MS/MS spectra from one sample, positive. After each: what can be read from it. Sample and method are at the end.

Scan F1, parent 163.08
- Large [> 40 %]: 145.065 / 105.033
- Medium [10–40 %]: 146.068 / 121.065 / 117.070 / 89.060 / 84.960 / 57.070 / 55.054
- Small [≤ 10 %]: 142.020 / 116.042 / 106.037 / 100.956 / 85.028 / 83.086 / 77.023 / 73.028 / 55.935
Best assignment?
Small ions: 89.060 C4H9O2+, 57.070 C4H9+, 55.054 C4H7+. tR 8.0 min.

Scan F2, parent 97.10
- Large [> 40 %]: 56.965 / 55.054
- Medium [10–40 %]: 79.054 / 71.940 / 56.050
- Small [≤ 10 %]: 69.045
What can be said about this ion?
Small ions: 55.054 C4H7+. tR 8.0 min.

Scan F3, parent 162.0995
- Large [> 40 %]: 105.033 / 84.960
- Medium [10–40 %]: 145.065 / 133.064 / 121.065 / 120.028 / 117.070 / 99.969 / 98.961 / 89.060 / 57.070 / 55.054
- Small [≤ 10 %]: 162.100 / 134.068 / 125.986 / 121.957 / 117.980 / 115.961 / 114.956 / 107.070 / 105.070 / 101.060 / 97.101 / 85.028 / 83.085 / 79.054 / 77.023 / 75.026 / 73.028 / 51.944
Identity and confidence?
Small ions: 107.070 C4H11O3+, 89.060 C4H9O2+, 57.070 C4H9+, 55.054 C4H7+. tR 7.8 min.

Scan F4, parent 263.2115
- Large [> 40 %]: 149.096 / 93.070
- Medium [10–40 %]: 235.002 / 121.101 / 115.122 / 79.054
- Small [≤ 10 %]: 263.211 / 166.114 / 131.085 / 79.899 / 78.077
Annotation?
Small ions: 131.085 C10H11+, 121.101 C9H13+, 115.122 C6H15N2+, 93.070 C7H9+, 79.054 C6H7+. tR 7.8 min.

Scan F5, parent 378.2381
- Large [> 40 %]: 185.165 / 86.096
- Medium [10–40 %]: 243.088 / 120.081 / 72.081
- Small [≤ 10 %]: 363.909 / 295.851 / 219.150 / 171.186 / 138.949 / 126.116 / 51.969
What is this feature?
Small ions: 171.186 C10H23N2+, 120.081 C8H10N+, 86.096 C5H12N+, 72.081 C4H10N+. tR 7.8 min.

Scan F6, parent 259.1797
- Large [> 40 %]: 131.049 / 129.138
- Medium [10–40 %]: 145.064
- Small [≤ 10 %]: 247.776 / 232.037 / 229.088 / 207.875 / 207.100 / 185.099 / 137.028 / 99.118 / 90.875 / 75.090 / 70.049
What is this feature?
Small ions: 129.138 C7H17N2+. tR 7.8 min.

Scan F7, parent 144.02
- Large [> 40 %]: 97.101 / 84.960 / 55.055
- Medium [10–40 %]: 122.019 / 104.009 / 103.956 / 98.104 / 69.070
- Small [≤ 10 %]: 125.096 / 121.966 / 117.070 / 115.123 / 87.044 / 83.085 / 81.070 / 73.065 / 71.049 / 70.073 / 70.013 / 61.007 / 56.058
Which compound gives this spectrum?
Small ions: 55.055 C4H7+. tR 7.9 min.

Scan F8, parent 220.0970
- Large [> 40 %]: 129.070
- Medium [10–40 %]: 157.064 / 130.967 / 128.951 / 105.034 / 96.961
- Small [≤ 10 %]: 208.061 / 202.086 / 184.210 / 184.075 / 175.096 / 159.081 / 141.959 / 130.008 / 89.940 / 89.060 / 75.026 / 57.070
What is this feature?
Small ions: 129.070 C10H9+. tR 8.0 min.

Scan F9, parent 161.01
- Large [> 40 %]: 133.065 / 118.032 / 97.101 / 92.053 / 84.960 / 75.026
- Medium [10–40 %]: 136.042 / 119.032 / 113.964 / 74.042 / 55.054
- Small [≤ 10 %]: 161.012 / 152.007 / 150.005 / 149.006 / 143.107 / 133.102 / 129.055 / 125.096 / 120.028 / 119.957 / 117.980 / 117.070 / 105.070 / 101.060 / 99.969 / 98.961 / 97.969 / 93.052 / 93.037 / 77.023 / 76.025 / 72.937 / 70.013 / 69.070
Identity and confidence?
Unknown. tR 7.9 min.

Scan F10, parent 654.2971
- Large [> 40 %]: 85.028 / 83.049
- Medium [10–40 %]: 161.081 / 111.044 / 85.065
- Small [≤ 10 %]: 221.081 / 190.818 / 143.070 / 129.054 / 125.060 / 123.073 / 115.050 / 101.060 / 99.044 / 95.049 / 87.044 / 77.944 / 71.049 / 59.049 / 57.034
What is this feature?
Small ions: 85.028 C4H5O2+, 59.049 C3H7O+. tR 7.7 min.

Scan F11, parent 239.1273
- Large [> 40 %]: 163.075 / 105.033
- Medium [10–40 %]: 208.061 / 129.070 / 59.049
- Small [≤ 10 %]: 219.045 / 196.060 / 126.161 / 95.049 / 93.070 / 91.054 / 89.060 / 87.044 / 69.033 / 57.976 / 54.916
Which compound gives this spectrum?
Small ions: 91.054 C7H7+, 59.049 C3H7O+. tR 8.0 min.

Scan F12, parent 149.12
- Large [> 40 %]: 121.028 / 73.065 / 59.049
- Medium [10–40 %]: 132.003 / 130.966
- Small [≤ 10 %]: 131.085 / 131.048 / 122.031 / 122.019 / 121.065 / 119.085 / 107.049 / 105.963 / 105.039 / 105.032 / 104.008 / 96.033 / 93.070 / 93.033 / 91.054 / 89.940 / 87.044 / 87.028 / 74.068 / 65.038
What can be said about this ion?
Small ions: 91.054 C7H7+. tR 7.7 min.

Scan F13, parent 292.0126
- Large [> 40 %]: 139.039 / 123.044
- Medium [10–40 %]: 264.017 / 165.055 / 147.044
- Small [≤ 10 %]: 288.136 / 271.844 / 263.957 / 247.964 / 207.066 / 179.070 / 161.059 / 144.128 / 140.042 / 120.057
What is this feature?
Not annotated. tR 7.9 min.

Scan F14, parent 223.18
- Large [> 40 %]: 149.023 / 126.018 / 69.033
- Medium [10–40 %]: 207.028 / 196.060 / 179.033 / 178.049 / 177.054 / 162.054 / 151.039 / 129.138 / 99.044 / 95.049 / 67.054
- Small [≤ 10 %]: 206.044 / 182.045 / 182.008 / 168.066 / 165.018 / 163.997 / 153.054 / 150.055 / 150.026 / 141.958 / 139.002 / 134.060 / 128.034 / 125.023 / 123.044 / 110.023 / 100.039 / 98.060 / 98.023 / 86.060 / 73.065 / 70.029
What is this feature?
Small ions: 129.138 C7H17N2+, 86.060 C4H8NO+, 67.054 C5H7+. tR 7.6 min.

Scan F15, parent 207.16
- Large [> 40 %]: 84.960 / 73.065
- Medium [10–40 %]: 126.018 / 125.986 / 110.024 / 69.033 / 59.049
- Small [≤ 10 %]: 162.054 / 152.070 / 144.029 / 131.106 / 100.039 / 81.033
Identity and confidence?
Small ions: 59.049 C3H7O+. tR 7.7 min.

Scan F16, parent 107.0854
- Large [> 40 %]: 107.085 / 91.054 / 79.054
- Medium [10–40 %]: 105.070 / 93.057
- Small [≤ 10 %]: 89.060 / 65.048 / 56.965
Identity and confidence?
Small ions: 105.070 C8H9+, 91.054 C7H7+, 79.054 C6H7+. tR 8.0 min.

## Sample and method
Listed for the study as a whole: Bacteria, Fungi
Acquired on: Q Exactive Plus
Extract: ethanol swab extract
Material: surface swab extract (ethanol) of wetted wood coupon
Method: reverse phase LC-MS/MS, Q Exactive Plus
Title: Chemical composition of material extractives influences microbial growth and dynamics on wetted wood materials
Tags: metabolomics, built environment, wood
